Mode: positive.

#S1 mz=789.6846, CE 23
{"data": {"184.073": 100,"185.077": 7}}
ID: Likely formula C45H93N2O6P ([M+H]+, ion C45H94N2O6P+). Confidence 0.79. The spectrum may be mixed. Eluted at 509 s.
Peak assignments: 184.073 = C5H15NO4P+

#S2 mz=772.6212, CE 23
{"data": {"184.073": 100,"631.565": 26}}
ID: Likely the lipid PC O-36:2 (C44H86NO7P, [M+H]+). Confidence 0.90. The spectrum may be mixed. Eluted at 482 s.
Peak assignments: 631.565 = C41H75O4+ | 184.073 = C5H15NO4P+

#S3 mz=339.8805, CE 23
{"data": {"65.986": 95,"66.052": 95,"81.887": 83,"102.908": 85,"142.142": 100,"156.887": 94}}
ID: Likely inorganic or metal-containing ion. Confidence 0.65. Eluted at 1444 s.

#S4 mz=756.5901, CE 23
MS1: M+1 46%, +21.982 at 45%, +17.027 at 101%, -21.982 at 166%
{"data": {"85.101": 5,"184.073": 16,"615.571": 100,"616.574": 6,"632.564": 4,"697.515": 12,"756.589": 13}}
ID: Tentative composition C43H83NO7P+. Class: Glycerophospholipids. Confidence 0.79. Eluted at 488 s.
Peak assignments: 756.589 = precursor | 697.515 = C40H74O7P+ | 615.571 = C41H75O3+ | 184.073 = C5H15NO4P+ | 85.101 = C6H13+

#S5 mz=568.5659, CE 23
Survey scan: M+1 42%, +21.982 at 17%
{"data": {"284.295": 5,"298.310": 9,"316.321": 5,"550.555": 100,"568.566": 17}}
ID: A weak lead: Cer 36:0;O2, C36H73NO3, [M+H]+. Confidence 0.60. Eluted at 483 s.
Peak assignments: 568.566 = precursor | 550.555 = C36H72NO2+ | 316.321 = C19H42NO2+ | 298.310 = C19H40NO+ | 284.295 = C18H38NO+

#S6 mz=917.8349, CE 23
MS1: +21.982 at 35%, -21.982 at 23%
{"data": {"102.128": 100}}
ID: The ion is C58H110NO6+. The selected precursor is its M+1 isotope peak. Confidence 0.91. Eluted at 698 s.

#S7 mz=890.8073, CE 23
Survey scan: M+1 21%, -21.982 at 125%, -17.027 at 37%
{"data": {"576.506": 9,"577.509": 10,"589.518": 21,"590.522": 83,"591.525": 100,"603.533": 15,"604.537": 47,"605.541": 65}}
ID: The ion is C56H106NO6+. The selected precursor is its M+2 isotope peak. Eluted at 730 s.

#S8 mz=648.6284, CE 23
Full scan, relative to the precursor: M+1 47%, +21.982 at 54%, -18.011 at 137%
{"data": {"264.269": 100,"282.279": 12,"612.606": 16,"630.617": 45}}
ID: A weak lead: Cer 42:2;O2, C42H81NO3, [M+H]+. Confidence 0.61. Eluted at 532 s.
Peak assignments: 630.617 = C42H80NO2+ | 612.606 = C42H78NO+ | 282.279 = C18H36NO+ | 264.269 = C18H34N+

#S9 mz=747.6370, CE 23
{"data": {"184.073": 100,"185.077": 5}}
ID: Likely formula C42H87N2O6P ([M+H]+, ion C42H88N2O6P+). Class: Sphingolipids. Confidence 0.87. The spectrum may be mixed. Eluted at 465 s.
Peak assignments: 184.073 = C5H15NO4P+

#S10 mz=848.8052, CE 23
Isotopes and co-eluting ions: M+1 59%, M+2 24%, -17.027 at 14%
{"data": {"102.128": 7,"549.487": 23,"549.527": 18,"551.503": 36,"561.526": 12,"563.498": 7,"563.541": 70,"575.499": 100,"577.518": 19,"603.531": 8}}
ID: Tentative composition C54H106NO5+. Confidence 0.64. Eluted at 762 s.
Peak assignments: 577.518 = C37H69O4+ | 563.541 = C37H71O3+ | 561.526 = C37H69O3+ | 551.503 = C35H67O4+ | 549.487 = C35H65O4+

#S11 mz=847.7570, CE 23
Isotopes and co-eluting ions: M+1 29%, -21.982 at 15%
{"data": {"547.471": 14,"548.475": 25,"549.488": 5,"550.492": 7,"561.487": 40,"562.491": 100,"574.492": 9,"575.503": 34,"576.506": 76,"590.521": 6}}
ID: The ion is C53H100NO6+. The selected precursor is its M+1 isotope peak. Eluted at 691 s.

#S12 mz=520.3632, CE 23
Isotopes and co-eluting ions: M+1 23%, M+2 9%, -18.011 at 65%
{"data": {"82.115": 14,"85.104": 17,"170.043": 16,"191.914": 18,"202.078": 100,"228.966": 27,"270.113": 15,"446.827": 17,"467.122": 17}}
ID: Formula candidates: C30H50NO6+ (score 0.22, explains 32%). Eluted at 1025 s.

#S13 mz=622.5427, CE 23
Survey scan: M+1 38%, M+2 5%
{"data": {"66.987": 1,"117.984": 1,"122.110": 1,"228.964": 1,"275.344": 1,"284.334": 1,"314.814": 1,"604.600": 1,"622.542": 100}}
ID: Likely inorganic or metal-containing ion. Confidence 0.65. Eluted at 512 s.

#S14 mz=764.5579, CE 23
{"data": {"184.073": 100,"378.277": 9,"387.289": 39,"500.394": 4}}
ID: Likely formula C44H78NO7P ([M+H]+, ion C44H79NO7P+). Confidence 0.78. The spectrum may be mixed. Eluted at 464 s.
Peak assignments: 387.289 = C25H39O3+ | 378.277 = C19H41NO4P+ | 184.073 = C5H15NO4P+

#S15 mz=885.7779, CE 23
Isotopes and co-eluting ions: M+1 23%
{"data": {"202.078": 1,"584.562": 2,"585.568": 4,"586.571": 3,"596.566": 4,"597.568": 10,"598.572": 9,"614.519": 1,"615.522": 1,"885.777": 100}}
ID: Tentative composition C55H104NaO6+. The selected precursor is its M+2 isotope peak. Eluted at 759 s.

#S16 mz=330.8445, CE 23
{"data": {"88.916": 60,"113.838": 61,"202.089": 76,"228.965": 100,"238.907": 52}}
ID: Likely inorganic or metal-containing ion. Confidence 0.65. Eluted at 1442 s.

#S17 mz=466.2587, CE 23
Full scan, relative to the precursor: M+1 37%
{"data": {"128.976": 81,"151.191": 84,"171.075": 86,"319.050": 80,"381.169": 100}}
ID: Tentative composition C28H36NO5+. Eluted at 867 s.

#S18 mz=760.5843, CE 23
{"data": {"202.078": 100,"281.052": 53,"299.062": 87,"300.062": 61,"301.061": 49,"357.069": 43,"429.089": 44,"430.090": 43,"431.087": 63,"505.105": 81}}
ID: No annotation. Eluted at 1010 s.

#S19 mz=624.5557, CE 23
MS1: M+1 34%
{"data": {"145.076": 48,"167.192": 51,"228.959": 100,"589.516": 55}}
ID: Tentative composition C38H74NO5+. Much of the strong signal is not assigned to this ion. Eluted at 505 s.

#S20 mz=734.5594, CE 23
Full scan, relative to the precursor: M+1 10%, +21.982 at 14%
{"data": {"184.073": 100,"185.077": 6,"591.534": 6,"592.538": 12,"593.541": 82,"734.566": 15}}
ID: Tentative composition C40H79NO8P+. The selected precursor is its M+2 isotope peak. Confidence 0.84. Eluted at 461 s.

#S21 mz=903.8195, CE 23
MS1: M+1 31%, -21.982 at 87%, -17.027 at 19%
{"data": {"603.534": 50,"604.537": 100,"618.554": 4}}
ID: The ion is C57H108NO6+. The selected precursor is its M+1 isotope peak. Eluted at 740 s.

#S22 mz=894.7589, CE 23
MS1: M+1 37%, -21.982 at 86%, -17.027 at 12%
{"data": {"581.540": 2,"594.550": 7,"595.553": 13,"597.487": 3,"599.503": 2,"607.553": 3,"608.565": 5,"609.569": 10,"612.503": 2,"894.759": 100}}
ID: The ion is C56H102NaO6+. The selected precursor is its M+1 isotope peak. Eluted at 731 s.

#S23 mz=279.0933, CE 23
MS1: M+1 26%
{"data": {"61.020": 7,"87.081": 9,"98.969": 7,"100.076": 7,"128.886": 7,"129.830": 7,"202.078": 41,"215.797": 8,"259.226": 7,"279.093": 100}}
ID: Not annotated. Eluted at 1338 s.

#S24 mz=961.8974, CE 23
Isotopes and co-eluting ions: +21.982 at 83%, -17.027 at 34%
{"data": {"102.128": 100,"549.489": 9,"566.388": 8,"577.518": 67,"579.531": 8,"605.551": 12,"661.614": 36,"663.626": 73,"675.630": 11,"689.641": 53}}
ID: Tentative composition C61H118NO6+. The selected precursor is its M+1 isotope peak. Confidence 0.82. Eluted at 830 s.

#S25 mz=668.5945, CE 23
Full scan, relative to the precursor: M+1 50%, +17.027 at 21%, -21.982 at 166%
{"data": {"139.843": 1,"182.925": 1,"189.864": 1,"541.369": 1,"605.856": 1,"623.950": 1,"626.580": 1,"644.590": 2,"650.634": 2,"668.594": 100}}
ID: Tentative composition C42H79NNaO3+. Another ion of the same compound would help confirm this. Eluted at 515 s.

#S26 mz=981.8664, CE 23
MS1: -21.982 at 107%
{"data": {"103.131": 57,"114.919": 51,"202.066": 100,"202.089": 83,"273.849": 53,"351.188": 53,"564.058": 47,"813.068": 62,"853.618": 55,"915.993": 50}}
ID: Tentative composition C63H114NO6+. The selected precursor is its M+1 isotope peak. Eluted at 887 s.

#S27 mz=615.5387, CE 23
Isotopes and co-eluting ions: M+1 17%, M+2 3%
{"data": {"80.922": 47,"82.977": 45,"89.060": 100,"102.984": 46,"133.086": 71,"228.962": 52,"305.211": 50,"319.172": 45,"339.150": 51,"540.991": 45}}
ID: The ion is C36H72NO6+. The selected precursor is its M+1 isotope peak. Eluted at 1313 s.

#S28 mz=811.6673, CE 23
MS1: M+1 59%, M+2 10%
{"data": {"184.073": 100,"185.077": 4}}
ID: Likely the lipid SM 42:3;O2 (C47H91N2O6P, [M+H]+). Confidence 0.85. Eluted at 479 s.
Peak assignments: 184.073 = C5H15NO4P+

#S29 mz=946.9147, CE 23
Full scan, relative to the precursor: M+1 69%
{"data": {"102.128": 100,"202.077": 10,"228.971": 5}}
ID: Tentative composition C61H120NO5+. Another ion of the same compound would help confirm this. Confidence 0.62. Eluted at 775 s.
Peak assignments: 102.128 = C6H16N+

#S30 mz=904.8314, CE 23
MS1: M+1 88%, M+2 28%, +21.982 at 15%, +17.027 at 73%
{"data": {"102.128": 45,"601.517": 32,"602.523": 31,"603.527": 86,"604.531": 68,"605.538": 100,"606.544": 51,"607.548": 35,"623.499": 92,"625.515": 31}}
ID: Tentative composition C57H110NO6+. Eluted at 725 s.

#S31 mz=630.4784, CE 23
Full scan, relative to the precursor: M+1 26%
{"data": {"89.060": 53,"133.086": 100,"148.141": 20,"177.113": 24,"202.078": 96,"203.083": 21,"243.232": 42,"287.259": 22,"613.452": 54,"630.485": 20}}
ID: Tentative composition C31H68NO11+. Confidence 0.54. Eluted at 1291 s.
Peak assignments: 630.485 = precursor | 613.452 = C31H65O11+ | 287.259 = C17H35O3+ | 243.232 = C15H31O2+ | 133.086 = C6H13O3+ | 89.060 = C4H9O2+

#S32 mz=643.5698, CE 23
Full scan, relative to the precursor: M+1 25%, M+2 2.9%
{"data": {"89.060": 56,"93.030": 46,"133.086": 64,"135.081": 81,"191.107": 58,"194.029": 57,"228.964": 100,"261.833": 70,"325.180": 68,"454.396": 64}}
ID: The ion is C38H76NO6+. The selected precursor is its M+1 isotope peak. Eluted at 848 s.

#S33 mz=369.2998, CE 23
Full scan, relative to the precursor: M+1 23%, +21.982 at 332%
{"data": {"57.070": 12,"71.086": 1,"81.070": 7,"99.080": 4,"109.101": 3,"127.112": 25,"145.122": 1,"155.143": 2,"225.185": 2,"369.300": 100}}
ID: Tentative composition C22H41O4+. Eluted at 1086 s.
Peak assignments: 369.300 = precursor | 225.185 = C14H25O2+ | 155.143 = C10H19O+ | 145.122 = C8H17O2+ | 127.112 = C8H15O+ | 109.101 = C8H13+ | 99.080 = C6H11O+ | 81.070 = C6H9+ | 71.086 = C5H11+ | 57.070 = C4H9+

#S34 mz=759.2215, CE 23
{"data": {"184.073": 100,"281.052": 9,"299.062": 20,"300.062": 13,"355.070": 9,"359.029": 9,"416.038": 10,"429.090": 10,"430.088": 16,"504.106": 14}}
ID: Unassigned. The spectrum may be mixed. Eluted at 555 s.

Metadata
Sample origin: Homo sapiens
Mass spectrometer: Thermo Orbitrap Exploris 240
Sample: time: 72 hours post infection; treatment: mock infection; material: cultured fibroblast cells; strain: HFF-hTERT fibroblasts; sample source: Primary human fibroblast cells (HFF)
Study: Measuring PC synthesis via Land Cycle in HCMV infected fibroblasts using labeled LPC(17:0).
